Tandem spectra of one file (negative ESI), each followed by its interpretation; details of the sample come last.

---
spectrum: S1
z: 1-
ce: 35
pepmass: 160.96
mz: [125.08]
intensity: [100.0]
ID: Ion formula probably C6H3Cl2O-. May be an in-source fragment. tR 46.4 min.

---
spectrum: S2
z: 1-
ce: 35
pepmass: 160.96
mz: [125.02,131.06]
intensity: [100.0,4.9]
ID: Ion formula probably C6H3Cl2O-. This scan alone may not settle the call. tR 46.6 min.

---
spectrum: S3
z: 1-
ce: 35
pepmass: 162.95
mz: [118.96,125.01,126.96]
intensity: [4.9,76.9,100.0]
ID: Ion formula probably C6H3Cl2O-. What was isolated is the M+2 isotope of that ion. tR 46.4 min.

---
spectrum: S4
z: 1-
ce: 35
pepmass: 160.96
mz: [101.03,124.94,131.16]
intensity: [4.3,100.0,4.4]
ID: Ion formula probably C6H3Cl2O-. This scan alone may not settle the call. tR 46.4 min.

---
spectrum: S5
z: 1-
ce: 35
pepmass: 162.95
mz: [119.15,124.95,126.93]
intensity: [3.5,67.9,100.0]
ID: Ion formula probably C6H3Cl2O-. What was isolated is the M+2 isotope of that ion. tR 46.6 min.

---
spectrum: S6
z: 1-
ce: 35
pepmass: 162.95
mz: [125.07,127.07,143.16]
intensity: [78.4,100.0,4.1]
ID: Ion formula probably C6H3Cl2O-. What was isolated is the M+2 isotope of that ion. tR 46.6 min.

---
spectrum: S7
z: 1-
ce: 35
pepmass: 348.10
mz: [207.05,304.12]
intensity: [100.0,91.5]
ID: [M-H]- of C16H19N3O4S; a weak lead is Ampicillin, CC1(C)SC2C(NC(=O)C(N)c3ccccc3)C(=O)N2C1C(=O)O or something close to it. This scan alone may not settle the call. tR 46.5 min.
Ranked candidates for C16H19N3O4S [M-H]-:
Ampicillin, CC1(C)SC2C(NC(=O)C(N)c3ccccc3)C(=O)N2C1C(=O)O, p=0.56
CC1(C)SC2CN(NC(=O)Cc3ccccc3)C(=O)N2C1C(=O)O, p=0.03
CC1(C(=O)O)CSC2C(NC(=O)C(N)c3ccccc3)C(=O)N2C1, p=0.03
something else, p=0.38

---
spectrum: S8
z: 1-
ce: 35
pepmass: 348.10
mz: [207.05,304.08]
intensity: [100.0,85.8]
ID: [M-H]- of C16H19N3O4S; a weak lead is Ampicillin, CC1(C)SC2C(NC(=O)C(N)c3ccccc3)C(=O)N2C1C(=O)O or something close to it. This scan alone may not settle the call. tR 46.6 min.
Ranked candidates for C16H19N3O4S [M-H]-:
Ampicillin, CC1(C)SC2C(NC(=O)C(N)c3ccccc3)C(=O)N2C1C(=O)O, p=0.56
CC1(C)SC2CN(NC(=O)Cc3ccccc3)C(=O)N2C1C(=O)O, p=0.06
Penicillin T, CC1(C)SC2C(NC(=O)Cc3ccc(N)cc3)C(=O)N2C1C(=O)O, p=0.06
cephradine, CC1=C(C(=O)O)N2C(=O)C(NC(=O)C(N)C3=CCC=CC3)C2SC1, p=0.04
something else, p=0.28

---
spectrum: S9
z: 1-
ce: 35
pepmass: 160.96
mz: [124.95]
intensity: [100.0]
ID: Ion formula probably C6H3Cl2O-. This scan alone may not settle the call. tR 46.7 min.

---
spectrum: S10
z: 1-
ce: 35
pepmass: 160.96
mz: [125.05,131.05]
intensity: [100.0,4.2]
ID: Ion formula probably C6H3Cl2O-. May be an in-source fragment. tR 46.5 min.

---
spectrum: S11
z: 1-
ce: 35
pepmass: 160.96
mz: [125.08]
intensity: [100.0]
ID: The ion is C6H3Cl2O-. May be an in-source fragment. tR 46.5 min.

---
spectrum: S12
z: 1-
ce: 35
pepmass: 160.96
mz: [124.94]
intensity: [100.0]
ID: Ion formula probably C6H3Cl2O-. This scan alone may not settle the call. tR 46.6 min.

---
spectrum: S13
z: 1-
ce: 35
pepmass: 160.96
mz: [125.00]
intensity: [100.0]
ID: Ion formula probably C6H3Cl2O-. This scan alone may not settle the call. tR 46.4 min.

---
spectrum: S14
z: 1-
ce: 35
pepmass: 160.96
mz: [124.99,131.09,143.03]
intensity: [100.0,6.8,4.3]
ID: Ion formula probably C6H3Cl2O-. This scan alone may not settle the call. tR 46.6 min.

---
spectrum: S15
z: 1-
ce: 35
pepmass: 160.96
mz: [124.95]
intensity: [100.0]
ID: Ion formula probably C6H3Cl2O-. This scan alone may not settle the call. tR 46.5 min.

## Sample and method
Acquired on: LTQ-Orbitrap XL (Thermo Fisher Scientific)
This injection: blank injection
Project: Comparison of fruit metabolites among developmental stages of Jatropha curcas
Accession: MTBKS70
